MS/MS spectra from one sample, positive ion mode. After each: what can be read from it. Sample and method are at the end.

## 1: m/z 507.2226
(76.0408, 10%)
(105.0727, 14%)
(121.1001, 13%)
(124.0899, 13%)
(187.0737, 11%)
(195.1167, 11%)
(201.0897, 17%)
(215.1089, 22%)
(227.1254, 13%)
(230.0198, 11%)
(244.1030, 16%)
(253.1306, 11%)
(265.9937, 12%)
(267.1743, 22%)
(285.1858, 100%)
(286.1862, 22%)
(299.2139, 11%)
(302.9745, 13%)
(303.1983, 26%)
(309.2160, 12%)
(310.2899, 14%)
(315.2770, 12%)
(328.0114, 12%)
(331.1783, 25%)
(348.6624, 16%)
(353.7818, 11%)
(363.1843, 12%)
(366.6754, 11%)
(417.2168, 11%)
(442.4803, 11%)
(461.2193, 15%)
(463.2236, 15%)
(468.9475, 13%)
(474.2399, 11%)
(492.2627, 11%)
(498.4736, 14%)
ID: Ion formula C26H35O10+; adduct and structure open. A better scan would help confirm this. Much of the strong signal is not assigned to this ion. RT = 5.9 min

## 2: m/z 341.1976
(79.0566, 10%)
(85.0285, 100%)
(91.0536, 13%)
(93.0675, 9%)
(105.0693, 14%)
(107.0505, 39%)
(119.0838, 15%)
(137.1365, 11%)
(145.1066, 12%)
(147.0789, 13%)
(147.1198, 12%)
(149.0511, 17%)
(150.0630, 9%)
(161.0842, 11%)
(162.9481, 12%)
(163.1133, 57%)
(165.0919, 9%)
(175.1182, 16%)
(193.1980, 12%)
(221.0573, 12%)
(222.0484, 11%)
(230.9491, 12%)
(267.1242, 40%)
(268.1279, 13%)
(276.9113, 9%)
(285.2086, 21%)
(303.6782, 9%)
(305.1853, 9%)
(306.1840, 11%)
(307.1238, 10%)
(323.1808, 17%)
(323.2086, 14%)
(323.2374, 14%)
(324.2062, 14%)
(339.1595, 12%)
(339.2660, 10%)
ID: Best ion formula, uncertain: C18H29O6+. A better scan would help confirm this. RT = 6.4 min

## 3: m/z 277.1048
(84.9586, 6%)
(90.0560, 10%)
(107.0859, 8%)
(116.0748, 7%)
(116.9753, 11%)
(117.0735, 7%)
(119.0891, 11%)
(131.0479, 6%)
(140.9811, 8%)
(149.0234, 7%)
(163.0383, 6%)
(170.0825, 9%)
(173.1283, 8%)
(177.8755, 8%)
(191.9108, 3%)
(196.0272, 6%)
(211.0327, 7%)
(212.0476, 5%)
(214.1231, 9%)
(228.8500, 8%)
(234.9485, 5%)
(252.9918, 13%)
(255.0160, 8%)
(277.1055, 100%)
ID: Best ion formula, uncertain: C13H18NaO5+. Another ion of the same compound would help confirm this. RT = 4.7 min

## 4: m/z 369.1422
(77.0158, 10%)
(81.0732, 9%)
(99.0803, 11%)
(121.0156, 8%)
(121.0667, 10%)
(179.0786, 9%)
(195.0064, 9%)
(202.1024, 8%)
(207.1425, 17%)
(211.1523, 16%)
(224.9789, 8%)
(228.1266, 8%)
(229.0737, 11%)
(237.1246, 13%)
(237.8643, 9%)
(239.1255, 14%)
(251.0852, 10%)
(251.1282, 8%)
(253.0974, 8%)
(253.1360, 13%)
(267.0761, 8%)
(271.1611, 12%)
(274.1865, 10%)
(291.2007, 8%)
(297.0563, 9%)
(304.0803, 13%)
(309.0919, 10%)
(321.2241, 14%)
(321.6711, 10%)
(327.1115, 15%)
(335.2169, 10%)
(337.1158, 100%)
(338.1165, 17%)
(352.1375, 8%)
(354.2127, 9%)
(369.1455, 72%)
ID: Precursor loses CH4O to 337.1158. By mass alone: 99.0803 C6H11O+. RT = 4.8 min

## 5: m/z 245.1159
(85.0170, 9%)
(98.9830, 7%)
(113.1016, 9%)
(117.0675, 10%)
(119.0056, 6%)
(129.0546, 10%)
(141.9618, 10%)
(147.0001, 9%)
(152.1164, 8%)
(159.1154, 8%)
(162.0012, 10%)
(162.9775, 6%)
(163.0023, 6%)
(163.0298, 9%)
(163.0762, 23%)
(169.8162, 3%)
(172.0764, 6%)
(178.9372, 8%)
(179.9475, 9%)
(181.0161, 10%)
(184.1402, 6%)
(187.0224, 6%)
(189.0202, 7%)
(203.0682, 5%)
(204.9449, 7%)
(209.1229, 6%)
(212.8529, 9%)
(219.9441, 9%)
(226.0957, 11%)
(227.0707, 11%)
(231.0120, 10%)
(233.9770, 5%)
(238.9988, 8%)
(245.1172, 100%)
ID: Precursor loses C3H6 to 203.0682, C3H2O3 to 159.1154. By mass alone: 129.0546 C6H9O3+. RT = 4.2 min

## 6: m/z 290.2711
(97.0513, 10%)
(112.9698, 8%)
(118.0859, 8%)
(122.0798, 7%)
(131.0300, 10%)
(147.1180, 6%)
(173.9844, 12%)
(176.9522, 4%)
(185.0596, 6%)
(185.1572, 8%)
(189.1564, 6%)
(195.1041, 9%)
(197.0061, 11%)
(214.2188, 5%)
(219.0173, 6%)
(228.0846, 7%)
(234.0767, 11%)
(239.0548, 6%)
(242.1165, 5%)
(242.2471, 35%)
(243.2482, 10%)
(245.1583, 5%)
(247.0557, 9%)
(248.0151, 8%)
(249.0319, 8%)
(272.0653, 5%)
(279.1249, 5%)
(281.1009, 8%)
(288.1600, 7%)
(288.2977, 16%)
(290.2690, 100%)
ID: Not annotated. RT = 6.0 min

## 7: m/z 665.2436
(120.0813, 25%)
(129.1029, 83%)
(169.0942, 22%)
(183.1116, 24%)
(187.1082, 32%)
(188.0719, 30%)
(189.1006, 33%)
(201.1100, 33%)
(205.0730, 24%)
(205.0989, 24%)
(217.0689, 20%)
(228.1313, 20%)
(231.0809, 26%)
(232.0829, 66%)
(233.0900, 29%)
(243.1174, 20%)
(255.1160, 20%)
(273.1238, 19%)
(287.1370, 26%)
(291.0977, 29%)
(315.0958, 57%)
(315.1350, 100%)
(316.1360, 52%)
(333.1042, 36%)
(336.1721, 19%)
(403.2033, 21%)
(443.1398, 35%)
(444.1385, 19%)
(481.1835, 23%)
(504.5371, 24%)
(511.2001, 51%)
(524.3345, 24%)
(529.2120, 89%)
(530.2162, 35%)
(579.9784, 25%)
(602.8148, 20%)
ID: By mass alone: 129.1029 C6H13N2O+, 120.0813 C8H10N+. Commonly read as 120.0813 (phenylalanine immonium), though other structures fit. RT = 5.2 min

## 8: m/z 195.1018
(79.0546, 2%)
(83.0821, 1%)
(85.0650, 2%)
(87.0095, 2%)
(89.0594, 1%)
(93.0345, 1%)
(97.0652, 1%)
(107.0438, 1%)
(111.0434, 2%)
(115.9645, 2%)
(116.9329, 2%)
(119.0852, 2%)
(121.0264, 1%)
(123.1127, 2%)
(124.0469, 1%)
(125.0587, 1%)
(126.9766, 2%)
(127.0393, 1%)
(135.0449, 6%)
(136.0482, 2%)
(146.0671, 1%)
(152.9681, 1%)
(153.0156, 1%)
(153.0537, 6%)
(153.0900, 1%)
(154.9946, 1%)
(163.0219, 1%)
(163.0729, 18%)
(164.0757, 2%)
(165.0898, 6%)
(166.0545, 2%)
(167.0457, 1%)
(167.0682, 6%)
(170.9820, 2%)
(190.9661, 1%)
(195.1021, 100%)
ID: Best ion formula, uncertain: C11H15O3+. RT = 6.2 min

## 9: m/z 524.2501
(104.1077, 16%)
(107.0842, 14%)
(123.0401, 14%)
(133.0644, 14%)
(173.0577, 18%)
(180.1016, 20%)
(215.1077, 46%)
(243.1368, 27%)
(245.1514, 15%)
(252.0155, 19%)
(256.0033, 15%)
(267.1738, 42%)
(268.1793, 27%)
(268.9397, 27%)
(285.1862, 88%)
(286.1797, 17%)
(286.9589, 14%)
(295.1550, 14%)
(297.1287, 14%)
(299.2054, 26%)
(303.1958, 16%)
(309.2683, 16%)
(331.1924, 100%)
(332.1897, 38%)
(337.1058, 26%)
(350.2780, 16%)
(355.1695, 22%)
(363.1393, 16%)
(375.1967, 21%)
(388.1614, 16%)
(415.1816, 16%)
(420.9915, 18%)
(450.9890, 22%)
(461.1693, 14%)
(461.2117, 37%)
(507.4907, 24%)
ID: Ion formula C26H38NO10+; adduct and structure open. RT = 5.9 min

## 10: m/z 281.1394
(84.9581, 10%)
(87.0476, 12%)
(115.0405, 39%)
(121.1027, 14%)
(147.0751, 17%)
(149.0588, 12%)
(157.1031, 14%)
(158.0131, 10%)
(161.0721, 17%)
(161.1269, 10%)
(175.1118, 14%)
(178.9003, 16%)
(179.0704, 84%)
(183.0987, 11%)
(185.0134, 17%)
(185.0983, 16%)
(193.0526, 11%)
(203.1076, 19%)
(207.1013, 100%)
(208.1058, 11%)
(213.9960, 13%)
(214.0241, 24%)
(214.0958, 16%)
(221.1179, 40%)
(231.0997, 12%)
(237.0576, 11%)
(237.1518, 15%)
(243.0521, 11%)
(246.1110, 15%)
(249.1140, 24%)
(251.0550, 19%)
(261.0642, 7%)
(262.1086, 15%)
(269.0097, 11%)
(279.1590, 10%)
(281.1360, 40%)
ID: Best ion formula, uncertain: C15H21O5+. RT = 4.7 min

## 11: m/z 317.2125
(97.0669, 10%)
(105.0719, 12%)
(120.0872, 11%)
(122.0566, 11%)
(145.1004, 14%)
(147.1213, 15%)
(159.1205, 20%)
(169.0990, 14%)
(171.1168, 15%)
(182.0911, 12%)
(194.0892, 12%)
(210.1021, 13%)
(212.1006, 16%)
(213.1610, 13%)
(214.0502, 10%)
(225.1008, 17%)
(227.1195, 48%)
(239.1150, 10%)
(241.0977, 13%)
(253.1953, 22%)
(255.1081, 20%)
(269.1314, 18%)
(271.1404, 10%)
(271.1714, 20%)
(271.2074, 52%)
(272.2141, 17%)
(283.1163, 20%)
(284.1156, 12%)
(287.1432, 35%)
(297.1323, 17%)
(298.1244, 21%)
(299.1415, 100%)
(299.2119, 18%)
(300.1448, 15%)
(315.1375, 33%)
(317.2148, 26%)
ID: Ion formula C20H29O3+; adduct and structure open. A better scan would help confirm this. Much of the strong signal is not assigned to this ion. RT = 4.8 min

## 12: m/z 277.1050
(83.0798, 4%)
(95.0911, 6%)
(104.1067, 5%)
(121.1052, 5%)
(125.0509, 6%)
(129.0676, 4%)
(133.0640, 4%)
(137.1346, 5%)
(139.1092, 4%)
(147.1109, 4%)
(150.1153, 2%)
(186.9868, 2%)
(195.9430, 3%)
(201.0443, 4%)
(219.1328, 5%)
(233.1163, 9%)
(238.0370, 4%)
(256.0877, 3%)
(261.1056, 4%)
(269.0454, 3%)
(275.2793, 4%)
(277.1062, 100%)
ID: Best ion formula, uncertain: C13H18NaO5+. Another ion of the same compound would help confirm this. RT = 6.2 min

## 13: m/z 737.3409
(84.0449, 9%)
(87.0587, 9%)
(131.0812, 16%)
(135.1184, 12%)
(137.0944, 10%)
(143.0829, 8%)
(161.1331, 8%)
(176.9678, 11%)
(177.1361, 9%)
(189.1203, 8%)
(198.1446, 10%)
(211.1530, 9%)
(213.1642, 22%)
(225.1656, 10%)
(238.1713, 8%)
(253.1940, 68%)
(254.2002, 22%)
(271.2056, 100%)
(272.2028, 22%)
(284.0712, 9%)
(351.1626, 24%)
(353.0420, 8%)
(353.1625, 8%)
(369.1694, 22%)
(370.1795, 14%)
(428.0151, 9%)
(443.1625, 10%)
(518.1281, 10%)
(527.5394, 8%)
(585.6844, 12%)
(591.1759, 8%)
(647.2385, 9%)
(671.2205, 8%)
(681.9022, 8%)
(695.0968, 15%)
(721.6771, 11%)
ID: Best ion formula, uncertain: C38H57O10S2+. Another ion of the same compound would help confirm this. (p = 0.70). RT = 5.1 min.
Fragment ions: 518.1281 = C22H30O10S2+•; 370.1795 = C23H30S2+•; 369.1694 = C22H25O5+; 353.1625 = C15H29O7S+; 351.1626 = C19H27O4S+; 271.2056 = C19H27O+; 213.1642 = C16H21+; 176.9678 = C5H5O3S2+; 161.1331 = C12H17+

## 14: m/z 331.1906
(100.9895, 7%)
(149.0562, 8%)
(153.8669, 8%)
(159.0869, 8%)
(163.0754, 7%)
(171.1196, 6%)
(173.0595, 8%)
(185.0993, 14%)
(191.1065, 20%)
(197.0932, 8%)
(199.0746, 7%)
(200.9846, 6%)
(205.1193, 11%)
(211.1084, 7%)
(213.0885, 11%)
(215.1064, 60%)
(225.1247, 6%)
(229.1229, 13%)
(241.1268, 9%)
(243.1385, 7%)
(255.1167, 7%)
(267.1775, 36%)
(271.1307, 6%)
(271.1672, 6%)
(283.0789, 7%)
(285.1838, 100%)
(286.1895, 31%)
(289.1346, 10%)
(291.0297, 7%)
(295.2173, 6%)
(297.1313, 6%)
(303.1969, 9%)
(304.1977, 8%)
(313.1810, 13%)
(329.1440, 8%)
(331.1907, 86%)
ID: [M+H]+ of C20H26O4; best candidate, uncertain: Carnosol, CC(C)c1cc2c(c(O)c1O)C13CCCC(C)(C)C1CC2OC3=O. RT = 5.9 min

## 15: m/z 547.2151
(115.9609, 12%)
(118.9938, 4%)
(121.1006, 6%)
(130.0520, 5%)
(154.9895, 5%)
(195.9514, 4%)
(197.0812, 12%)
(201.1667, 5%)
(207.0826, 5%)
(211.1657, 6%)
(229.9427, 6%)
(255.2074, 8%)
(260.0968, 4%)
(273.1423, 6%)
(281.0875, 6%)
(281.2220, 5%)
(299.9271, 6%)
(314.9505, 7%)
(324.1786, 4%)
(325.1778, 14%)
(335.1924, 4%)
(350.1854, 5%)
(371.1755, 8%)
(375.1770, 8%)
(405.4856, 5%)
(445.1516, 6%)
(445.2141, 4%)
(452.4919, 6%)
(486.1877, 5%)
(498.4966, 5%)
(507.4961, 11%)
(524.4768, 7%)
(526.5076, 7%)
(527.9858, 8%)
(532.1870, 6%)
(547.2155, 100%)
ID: Best ion formula, uncertain: C26H36NaO11+. RT = 4.7 min

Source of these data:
Organism or sample type: Homo sapiens
Instrument: maXis 4G
Preparation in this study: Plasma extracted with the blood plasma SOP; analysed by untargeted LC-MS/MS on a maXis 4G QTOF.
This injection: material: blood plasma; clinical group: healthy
Title: Nobel twin study blood plasma
Tags: blood, serum, twins, NAFLD, Cirrhosis
Accession: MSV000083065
